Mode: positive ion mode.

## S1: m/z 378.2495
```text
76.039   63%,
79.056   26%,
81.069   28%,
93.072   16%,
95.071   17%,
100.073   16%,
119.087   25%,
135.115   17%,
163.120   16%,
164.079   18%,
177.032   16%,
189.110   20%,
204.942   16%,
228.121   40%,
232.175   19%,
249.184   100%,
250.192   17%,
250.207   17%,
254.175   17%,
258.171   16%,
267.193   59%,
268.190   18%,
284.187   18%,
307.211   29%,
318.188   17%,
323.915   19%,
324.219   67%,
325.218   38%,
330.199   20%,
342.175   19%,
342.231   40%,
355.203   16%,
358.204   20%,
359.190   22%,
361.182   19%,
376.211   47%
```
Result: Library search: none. No confident formula. Fragments with one fitting formula: 81.069 C6H9+, 76.039 C2H6NO2+. It comes off at 2.1 min.

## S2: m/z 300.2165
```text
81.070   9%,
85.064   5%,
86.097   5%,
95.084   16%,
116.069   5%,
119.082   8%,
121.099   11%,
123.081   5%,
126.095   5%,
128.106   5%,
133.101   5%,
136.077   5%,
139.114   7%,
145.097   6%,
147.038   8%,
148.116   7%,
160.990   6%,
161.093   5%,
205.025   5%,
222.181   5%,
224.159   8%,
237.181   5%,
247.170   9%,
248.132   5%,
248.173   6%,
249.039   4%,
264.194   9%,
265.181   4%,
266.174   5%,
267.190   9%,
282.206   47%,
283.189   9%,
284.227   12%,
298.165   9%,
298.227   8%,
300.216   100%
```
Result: The ion is C16H30NO4+. It comes off at 2.2 min.

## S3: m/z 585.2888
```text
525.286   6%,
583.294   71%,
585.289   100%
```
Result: Ion formula probably C24H50KO13+. This ion alone may not settle the call. It comes off at 2.1 min.

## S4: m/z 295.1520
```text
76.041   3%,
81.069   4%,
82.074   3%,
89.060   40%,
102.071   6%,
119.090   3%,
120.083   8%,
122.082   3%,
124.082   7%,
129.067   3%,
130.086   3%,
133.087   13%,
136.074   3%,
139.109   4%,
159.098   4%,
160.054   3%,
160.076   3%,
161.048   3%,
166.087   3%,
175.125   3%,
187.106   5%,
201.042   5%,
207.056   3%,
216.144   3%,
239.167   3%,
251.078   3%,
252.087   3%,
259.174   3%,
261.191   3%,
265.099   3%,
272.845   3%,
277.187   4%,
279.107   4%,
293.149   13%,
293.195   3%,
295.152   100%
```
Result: Ion formula probably C14H24NaO5+. This spectrum alone may not be enough to confirm it. It comes off at 2.2 min.

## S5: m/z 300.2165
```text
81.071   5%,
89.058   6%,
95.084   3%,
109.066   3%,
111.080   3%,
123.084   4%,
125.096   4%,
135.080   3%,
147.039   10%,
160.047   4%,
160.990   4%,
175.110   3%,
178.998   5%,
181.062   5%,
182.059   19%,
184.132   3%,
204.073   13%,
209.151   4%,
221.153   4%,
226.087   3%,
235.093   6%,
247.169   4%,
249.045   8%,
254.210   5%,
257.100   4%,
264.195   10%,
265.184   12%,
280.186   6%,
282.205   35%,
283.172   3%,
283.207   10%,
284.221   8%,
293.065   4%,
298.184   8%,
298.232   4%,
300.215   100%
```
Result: The ion is C16H30NO4+. It comes off at 2.1 min.

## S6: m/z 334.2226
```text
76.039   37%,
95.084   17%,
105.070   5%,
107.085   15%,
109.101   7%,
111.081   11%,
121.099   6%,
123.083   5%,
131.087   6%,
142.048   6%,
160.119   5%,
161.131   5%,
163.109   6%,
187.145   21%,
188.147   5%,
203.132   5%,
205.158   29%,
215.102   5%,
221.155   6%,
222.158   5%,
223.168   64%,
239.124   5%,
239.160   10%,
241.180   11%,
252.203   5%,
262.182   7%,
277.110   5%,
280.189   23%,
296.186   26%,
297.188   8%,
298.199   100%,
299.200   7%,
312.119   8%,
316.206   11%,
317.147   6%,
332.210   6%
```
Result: Ion formula probably C16H32NO6+. It comes off at 2.1 min.

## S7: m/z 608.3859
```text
87.044   11% = C4H7O2+,
89.059   78% = C4H9O2+,
131.070   9% = C6H11O3+,
133.086   91% = C6H13O3+,
134.090   6%,
177.112   63% = C8H17O4+,
178.118   5%,
221.138   22% = C10H21O5+,
239.150   5%,
265.165   16% = C12H25O6+,
283.175   6% = C12H27O7+,
309.192   9%,
327.204   6%,
353.216   7%,
397.242   5%,
503.309   5%,
547.330   6% = C24H51O13+ loss of C2H7NO,
591.359   100% = C26H55O14+ loss of NH3,
592.365   20%,
593.363   4%,
608.386   77% = C26H58NO14+ (precursor)
```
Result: Likely HO-PEG13-OH, OCCOCCOCCOCCOCCOCCOCCOCCOCCOCCOCCOCCOCCO (C26H54O14, [M+NH4]+). Class: Organooxygen compounds. It comes off at 2.2 min.
Ranked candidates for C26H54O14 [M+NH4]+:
  HO-PEG13-OH, OCCOCCOCCOCCOCCOCCOCCOCCOCCOCCOCCOCCOCCO, p=0.86
  none of these, p=0.14

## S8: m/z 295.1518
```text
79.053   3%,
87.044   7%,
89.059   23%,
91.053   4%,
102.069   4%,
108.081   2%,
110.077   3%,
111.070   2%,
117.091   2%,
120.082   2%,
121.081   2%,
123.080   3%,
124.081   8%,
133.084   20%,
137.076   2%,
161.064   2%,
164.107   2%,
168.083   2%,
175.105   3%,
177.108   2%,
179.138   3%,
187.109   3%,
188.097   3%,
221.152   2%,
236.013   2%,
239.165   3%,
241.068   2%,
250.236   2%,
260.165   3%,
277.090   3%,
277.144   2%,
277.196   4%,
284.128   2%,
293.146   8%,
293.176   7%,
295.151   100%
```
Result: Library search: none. No confident formula. Fragments with one fitting formula: 164.107 C10H14NO+, 123.080 C8H11O+, 117.091 C6H13O2+, 89.059 C4H9O2+, 87.044 C4H7O2+. It comes off at 2.2 min.

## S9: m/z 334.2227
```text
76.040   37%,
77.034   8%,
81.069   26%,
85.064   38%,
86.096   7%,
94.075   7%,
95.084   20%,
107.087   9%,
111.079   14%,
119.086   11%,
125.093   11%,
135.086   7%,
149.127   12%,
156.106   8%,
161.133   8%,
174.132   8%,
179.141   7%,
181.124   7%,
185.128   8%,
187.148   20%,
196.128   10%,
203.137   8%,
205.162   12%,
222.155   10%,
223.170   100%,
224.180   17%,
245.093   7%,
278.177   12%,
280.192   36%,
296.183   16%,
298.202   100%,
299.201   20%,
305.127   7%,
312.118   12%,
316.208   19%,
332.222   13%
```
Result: Ion formula probably C16H32NO6+. It comes off at 2.1 min.

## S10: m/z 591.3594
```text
87.042   15%,
89.059   100% = C4H9O2+,
131.069   11% = C6H11O3+,
133.086   100% = C6H13O3+,
134.089   8%,
175.097   14%,
177.113   60%,
221.137   14%,
297.170   5%,
300.219   7%,
301.219   5%,
353.217   7% = C16H33O8+,
591.363   21% = C26H55O14+ (precursor)
```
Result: Likely HO-PEG13-OH, OCCOCCOCCOCCOCCOCCOCCOCCOCCOCCOCCOCCOCCO (C26H54O14, [M+H]+). This scan alone may not settle the call. It comes off at 2.2 min.
Ranked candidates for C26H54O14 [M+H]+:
  HO-PEG13-OH, OCCOCCOCCOCCOCCOCCOCCOCCOCCOCCOCCOCCOCCO, p=0.78
  none of these, p=0.22

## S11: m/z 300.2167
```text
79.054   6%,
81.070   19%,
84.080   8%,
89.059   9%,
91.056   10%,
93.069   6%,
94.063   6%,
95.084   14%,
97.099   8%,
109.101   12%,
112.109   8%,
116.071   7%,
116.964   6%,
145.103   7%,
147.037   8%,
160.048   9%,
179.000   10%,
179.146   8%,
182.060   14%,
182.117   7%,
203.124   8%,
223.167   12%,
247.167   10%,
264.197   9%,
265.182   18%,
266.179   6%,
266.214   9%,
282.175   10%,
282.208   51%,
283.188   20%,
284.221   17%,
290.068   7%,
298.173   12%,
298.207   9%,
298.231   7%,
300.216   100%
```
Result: Ion formula probably C16H30NO4+. It comes off at 2.1 min.

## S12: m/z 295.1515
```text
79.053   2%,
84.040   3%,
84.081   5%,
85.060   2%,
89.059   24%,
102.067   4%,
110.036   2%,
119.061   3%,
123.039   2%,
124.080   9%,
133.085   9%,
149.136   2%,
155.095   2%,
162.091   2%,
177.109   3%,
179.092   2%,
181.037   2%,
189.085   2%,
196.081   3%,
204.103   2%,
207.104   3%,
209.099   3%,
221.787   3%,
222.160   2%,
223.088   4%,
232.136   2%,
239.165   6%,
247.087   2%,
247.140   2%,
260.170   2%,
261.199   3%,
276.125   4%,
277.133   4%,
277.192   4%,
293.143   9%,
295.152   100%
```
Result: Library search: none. No confident formula. Fragments with one fitting formula: 89.059 C4H9O2+. It comes off at 2.2 min.

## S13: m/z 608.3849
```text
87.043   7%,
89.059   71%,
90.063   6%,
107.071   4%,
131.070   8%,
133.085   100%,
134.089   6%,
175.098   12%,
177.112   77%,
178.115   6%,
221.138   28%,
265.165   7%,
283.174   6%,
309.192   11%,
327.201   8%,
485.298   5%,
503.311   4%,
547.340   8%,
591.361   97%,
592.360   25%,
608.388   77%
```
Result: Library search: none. No confident formula. Fragments with one fitting formula: 133.085 C6H13O3+, 131.070 C6H11O3+, 89.059 C4H9O2+. It comes off at 2.2 min.

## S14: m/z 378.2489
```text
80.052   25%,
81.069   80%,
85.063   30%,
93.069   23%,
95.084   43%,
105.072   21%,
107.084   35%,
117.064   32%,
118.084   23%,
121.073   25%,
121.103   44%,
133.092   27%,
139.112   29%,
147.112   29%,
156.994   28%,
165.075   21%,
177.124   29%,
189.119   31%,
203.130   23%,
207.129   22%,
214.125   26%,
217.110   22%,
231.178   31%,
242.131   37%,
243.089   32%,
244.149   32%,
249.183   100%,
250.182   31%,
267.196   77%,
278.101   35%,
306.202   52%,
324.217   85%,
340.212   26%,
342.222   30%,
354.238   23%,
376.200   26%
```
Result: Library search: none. No confident formula. Mass differences fit 3 H2O to 324.217. Fragments with one fitting formula: 147.112 C6H15N2O2+, 93.069 C7H9+, 81.069 C6H9+. It comes off at 2.1 min.

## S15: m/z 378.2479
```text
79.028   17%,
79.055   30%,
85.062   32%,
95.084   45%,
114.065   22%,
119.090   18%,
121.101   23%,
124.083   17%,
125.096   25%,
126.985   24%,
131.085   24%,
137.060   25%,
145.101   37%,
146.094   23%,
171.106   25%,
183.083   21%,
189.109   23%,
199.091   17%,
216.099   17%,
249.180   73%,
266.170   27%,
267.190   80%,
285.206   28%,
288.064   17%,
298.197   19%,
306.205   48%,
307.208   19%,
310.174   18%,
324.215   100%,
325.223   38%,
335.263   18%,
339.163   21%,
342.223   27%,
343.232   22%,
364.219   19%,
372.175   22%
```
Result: Ion formula probably C18H36NO7+. It comes off at 2.1 min.

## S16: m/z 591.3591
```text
87.041   8%,
89.059   79% = C4H9O2+,
133.085   100% = C6H13O3+,
175.093   5%,
177.112   45% = C8H17O4+,
178.115   6%,
221.130   8%,
225.098   4%,
283.181   5%,
285.180   4%,
297.169   11% = C16H25O5+,
301.094   5%,
302.227   5%,
315.182   10%,
315.872   4%,
415.259   4%,
503.305   5% = C22H47O12+ loss of C4H8O2,
547.331   7% = C24H51O13+ loss of C2H4O,
588.294   6%,
589.298   4%,
591.359   18% = C26H55O14+ (precursor)
```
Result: Likely HO-PEG13-OH, OCCOCCOCCOCCOCCOCCOCCOCCOCCOCCOCCOCCOCCO (C26H54O14, [M+H]+). Class: Organooxygen compounds. It comes off at 2.1 min.
Ranked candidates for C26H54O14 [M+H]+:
  HO-PEG13-OH, OCCOCCOCCOCCOCCOCCOCCOCCOCCOCCOCCOCCOCCO, p=0.88
  none of these, p=0.12

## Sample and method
Species: Homo sapiens
Instrument: maXis
Treatment: diet with more than 30 types of plants
Method: maXis QTOF LC-MS
Study: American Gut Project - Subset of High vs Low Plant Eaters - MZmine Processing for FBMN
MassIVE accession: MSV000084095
